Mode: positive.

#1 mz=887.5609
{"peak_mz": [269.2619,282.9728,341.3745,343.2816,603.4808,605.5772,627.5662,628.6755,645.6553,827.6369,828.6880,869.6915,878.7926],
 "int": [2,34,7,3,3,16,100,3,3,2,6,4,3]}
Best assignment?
Likely formula C45H85O13P ([M+Na]+, ion C45H85NaO13P+). This scan alone may not settle the call. Confidence 0.93. Retention time: 54.7 min.

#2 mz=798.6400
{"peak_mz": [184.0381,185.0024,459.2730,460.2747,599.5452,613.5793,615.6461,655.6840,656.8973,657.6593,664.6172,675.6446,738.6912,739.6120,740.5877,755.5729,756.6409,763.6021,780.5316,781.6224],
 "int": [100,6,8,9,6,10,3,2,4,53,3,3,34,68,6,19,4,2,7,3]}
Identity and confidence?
Best ion formula, uncertain: C46H89NO7P+. This scan alone may not settle the call. Retention time: 54.9 min.

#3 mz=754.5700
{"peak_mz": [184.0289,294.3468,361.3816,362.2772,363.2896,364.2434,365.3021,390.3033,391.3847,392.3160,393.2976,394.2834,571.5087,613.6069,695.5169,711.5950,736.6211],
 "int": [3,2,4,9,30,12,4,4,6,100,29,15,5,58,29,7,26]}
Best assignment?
Ion formula C43H81NO7P+; adduct and structure open. Likely class: Glycerophospholipids. This scan alone may not settle the call. Confidence 0.97. Retention time: 55.0 min.

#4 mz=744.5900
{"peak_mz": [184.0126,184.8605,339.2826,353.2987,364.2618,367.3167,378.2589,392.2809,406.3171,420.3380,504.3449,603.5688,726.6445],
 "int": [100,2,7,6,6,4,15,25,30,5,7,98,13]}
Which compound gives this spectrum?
Best ion formula, uncertain: C42H83NO7P+. Retention time: 55.1 min.

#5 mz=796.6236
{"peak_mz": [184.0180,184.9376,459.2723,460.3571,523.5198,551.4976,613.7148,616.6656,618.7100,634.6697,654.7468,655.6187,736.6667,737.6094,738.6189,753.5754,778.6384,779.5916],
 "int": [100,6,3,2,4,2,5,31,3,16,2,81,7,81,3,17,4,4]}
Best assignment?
Best ion formula, uncertain: C46H87NO7P+. Confidence 0.61. Retention time: 55.1 min.

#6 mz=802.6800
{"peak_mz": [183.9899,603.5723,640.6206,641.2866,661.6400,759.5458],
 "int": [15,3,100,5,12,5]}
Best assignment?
Tentatively the lipid HexCer 40:0;O3 (C46H91NO9, [M+H]+). This scan alone may not settle the call. Confidence 0.69. Retention time: 55.3 min.

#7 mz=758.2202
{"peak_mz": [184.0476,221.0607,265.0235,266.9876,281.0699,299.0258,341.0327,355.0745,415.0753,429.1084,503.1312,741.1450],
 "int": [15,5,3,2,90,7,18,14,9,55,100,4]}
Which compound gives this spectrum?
Reads as siloxane background ion. This scan alone may not settle the call. Confidence 0.93. Retention time: 55.3 min.

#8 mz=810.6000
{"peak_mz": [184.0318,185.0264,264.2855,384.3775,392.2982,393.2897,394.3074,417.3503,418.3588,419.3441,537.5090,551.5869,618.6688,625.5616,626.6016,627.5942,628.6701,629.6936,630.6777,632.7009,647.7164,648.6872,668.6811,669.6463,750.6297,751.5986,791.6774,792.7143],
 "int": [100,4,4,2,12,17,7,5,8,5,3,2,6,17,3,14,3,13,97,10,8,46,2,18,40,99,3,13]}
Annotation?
Assigned ions: 751.5986 C45H84O6P+, 394.3074 C20H45NO4P+. Likely the lipid PC 38:4 (C46H84NO8P, [M+H]+). Retention time: 55.4 min.

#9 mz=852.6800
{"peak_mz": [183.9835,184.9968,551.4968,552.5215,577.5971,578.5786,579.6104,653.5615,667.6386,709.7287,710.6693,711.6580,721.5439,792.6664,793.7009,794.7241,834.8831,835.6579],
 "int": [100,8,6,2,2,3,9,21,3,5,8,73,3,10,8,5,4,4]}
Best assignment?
Best ion formula, uncertain: C50H95NO7P+. This scan alone may not settle the call. Retention time: 55.5 min.

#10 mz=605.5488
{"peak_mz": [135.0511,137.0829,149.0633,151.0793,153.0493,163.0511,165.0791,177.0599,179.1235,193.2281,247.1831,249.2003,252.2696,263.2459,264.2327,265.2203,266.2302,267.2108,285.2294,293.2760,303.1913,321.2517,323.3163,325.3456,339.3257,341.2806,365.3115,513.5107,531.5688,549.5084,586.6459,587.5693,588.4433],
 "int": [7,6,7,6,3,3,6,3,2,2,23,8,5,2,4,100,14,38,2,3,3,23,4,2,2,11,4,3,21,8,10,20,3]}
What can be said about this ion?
Ion formula C39H73O4+; adduct and structure open. This scan alone may not settle the call. Retention time: 55.5 min.

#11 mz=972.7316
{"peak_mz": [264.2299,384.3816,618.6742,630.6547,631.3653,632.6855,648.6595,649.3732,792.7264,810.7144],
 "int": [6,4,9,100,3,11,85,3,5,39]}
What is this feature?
Likely formula C54H101NO13 ([M+H]+, ion C54H102NO13+). This scan alone may not settle the call. Confidence 0.92. Retention time: 55.6 min.

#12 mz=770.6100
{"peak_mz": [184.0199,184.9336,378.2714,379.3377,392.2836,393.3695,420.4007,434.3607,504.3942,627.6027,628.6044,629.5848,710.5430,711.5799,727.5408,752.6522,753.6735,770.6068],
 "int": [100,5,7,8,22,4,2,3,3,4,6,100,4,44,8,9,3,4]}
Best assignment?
Best ion formula, uncertain: C44H85NO7P+. Some main peaks are unassigned, so the spectrum may be mixed. Retention time: 55.8 min.

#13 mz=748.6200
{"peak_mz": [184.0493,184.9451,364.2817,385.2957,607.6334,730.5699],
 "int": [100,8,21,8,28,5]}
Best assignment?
Ion formula C42H87NO7P+; adduct and structure open. Likely class: Glycerophospholipids. This scan alone may not settle the call. Confidence 0.94. Retention time: 55.9 min.

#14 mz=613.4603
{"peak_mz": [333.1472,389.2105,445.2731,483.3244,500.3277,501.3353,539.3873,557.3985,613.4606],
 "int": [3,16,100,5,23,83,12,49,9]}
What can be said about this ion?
Losses from the precursor: C4H8 to 557.3985. Ranked ion formulas (unconfirmed): C42H61O3+ (98% of fragment height). The first would be C42H60O3 as [M+H]+. Retention time: 56.1 min.

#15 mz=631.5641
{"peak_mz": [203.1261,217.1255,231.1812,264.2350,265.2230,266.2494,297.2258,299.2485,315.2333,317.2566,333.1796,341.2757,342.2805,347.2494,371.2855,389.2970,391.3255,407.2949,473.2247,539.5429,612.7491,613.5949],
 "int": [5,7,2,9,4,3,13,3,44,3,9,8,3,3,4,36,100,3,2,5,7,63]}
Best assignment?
Ion formula C41H75O4+; adduct and structure open. This scan alone may not settle the call. Some main peaks are unassigned, so the spectrum may be mixed. Retention time: 56.2 min.

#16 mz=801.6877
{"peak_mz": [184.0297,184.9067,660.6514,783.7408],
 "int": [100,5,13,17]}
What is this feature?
Best ion formula, uncertain: C46H94N2O6P+. This scan alone may not settle the call. Retention time: 56.2 min.

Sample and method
Sample origin: Homo sapiens
Acquired on: LTQ Orbitrap Velos
Preparation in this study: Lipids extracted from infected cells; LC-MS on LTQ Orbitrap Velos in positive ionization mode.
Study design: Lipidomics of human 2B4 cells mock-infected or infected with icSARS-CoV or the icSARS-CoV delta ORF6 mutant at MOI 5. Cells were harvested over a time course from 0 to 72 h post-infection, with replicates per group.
Sample: time: 0 h post-infection; method: lipidomics, positive ionization, LTQ Orbitrap Velos; dose: MOI 5; material: cells; strain: 2B4; treatment: icSARS-CoV delta ORF6 mutant infection
Study: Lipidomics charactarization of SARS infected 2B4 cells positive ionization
